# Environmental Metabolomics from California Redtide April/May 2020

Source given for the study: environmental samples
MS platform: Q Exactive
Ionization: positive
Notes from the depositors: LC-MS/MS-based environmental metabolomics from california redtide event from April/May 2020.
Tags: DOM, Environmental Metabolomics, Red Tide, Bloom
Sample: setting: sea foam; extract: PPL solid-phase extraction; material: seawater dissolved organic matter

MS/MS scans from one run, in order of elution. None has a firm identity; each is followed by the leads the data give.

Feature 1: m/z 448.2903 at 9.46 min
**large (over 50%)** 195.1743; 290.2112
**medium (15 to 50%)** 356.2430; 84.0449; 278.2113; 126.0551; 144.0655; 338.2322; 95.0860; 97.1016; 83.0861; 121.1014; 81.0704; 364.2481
Candidate ion formulas, none certain: C22H42NO8+ (87% of fragment height). If C22H42NO8+: fragment formulas: 364.2481 C21H34NO4+, 356.2430 C19H34NO5+, 338.2322 C19H32NO4+, 195.1743 C13H23O+, 97.1016 C7H13+, 95.0860 C7H11+, 83.0861 C6H11+, 81.0704 C6H9+. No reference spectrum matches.

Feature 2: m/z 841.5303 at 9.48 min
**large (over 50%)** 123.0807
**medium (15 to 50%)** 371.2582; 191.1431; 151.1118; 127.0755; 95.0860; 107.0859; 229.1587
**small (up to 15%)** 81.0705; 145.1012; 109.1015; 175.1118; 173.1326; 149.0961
Low-mass fragments fit 173.1326 C13H17+, 151.1118 C10H15O+, 149.0961 C10H13O+, 127.0755 C7H11O2+, 109.1015 C8H13+, 107.0859 C8H11+, 95.0860 C7H11+, 81.0705 C6H9+. No formula scored well. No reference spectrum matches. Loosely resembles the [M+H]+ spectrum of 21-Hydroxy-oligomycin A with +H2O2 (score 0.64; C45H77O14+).

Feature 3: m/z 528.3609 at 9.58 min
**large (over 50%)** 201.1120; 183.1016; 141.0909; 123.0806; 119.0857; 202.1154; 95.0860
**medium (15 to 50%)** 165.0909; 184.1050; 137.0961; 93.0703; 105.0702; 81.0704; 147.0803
Low-mass fragments fit 141.0909 C8H13O2+, 137.0961 C9H13O+, 119.0857 C9H11+, 105.0702 C8H9+, 95.0860 C7H11+, 93.0703 C7H9+, 81.0704 C6H9+. No formula scored well. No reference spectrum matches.

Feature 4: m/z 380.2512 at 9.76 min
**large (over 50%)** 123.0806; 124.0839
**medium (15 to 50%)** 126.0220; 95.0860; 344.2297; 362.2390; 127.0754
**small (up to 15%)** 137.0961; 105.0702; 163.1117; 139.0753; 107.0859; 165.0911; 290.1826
Neutral losses: 2 H2O to 344.2297. Low-mass fragments fit 163.1117 C11H15O+, 137.0961 C9H13O+, 127.0754 C7H11O2+, 107.0859 C8H11+, 105.0702 C8H9+, 95.0860 C7H11+. No formula scored well. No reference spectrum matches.

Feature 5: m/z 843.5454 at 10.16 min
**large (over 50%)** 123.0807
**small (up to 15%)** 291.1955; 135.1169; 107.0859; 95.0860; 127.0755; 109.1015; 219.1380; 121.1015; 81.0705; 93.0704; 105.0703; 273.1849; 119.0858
Low-mass fragments fit 135.1169 C10H15+, 127.0755 C7H11O2+, 119.0858 C9H11+, 109.1015 C8H13+, 107.0859 C8H11+, 105.0703 C8H9+, 95.0860 C7H11+, 93.0704 C7H9+, 81.0705 C6H9+. No formula scored well. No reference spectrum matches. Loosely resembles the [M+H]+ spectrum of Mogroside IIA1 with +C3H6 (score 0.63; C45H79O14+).

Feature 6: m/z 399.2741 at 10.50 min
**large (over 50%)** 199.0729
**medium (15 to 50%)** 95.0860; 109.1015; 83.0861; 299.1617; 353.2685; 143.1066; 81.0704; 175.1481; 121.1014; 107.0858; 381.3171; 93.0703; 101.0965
The ion is C22H39O6+. This scan alone may not settle the call. (p = 0.97).
Peaks:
81.0704 = C6H9+
83.0861 = C6H11+
93.0703 = C7H9+
95.0860 = C7H11+
101.0965 = C6H13O+
107.0858 = C8H11+
109.1015 = C8H13+
143.1066 = C8H15O2+
175.1481 = C13H19+
353.2685 = C21H37O4+ (loss of CH2O2)

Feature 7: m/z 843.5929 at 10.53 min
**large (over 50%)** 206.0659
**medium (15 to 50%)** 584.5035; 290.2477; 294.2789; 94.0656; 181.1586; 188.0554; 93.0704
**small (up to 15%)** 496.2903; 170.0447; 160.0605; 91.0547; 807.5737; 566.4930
Neutral losses: 2 H2O to 807.5737. Low-mass fragments fit 160.0605 C6H10NO4+, 94.0656 C6H8N+, 93.0704 C7H9+, 91.0547 C7H7+. No formula scored well. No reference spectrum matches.

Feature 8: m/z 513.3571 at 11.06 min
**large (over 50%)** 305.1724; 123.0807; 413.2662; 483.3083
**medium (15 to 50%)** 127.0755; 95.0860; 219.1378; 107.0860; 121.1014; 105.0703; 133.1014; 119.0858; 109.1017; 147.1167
The ion is C32H49O5+. (p = 1.00).
Peaks:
95.0860 = C7H11+
105.0703 = C8H9+
107.0860 = C8H11+
109.1017 = C8H13+
119.0858 = C9H11+
127.0755 = C7H11O2+
219.1378 = C14H19O2+

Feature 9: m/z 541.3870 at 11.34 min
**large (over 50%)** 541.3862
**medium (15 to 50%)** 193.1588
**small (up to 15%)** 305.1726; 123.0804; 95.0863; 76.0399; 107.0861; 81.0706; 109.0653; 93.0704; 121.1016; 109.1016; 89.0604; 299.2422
Best ion formula, uncertain: C32H54NaO5+. This ion alone may not settle the call. (p = 0.50).
Peaks:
81.0706 = C6H9+
93.0704 = C7H9+
95.0863 = C7H11+
107.0861 = C8H11+
109.0653 = C7H9O+
109.1016 = C8H13+
193.1588 = C13H21O+
305.1726 = C16H26NaO4+
541.3862 = precursor

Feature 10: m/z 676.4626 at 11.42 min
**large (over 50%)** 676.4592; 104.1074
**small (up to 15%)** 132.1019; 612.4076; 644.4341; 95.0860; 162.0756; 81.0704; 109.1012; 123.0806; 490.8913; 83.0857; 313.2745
Low-mass fragments fit 132.1019 C6H14NO2+, 104.1074 C5H14NO+, 95.0860 C7H11+. No formula scored well. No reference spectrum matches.

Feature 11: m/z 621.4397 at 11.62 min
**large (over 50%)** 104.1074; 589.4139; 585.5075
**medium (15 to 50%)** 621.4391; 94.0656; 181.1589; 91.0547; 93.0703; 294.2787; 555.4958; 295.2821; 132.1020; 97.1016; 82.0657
Neutral losses: CH4O to 589.4139. Low-mass fragments fit 132.1020 C6H14NO2+, 104.1074 C5H14NO+, 97.1016 C7H13+, 94.0656 C6H8N+, 93.0703 C7H9+, 91.0547 C7H7+, 82.0657 C5H8N+. No formula scored well. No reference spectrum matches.

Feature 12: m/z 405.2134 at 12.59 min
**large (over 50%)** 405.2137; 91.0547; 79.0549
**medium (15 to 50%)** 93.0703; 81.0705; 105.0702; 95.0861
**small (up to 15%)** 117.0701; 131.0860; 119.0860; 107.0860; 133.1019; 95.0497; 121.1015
Low-mass fragments fit 119.0860 C9H11+, 117.0701 C9H9+, 107.0860 C8H11+, 105.0702 C8H9+, 95.0861 C7H11+, 95.0497 C6H7O+, 93.0703 C7H9+, 91.0547 C7H7+, 81.0705 C6H9+, 79.0549 C6H7+. No formula scored well. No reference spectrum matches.

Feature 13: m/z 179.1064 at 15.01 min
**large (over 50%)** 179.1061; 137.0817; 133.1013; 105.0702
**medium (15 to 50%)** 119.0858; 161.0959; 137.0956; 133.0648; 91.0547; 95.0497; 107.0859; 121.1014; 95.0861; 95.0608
The ion is C11H15O2+. (p = 0.94).
Peaks:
91.0547 = C7H7+ (loss of C4H8O2)
95.0497 = C6H7O+ (loss of C5H8O)
95.0861 = C7H11+ (loss of C4H4O2)
105.0702 = C8H9+ (loss of C3H6O2)
107.0859 = C8H11+ (loss of C3H4O2)
119.0858 = C9H11+ (loss of C2H4O2)
133.0648 = C9H9O+ (loss of C2H6O)
137.0956 = C9H13O+ (loss of C2H2O)
161.0959 = C11H13O+ (loss of H2O)
179.1061 = precursor
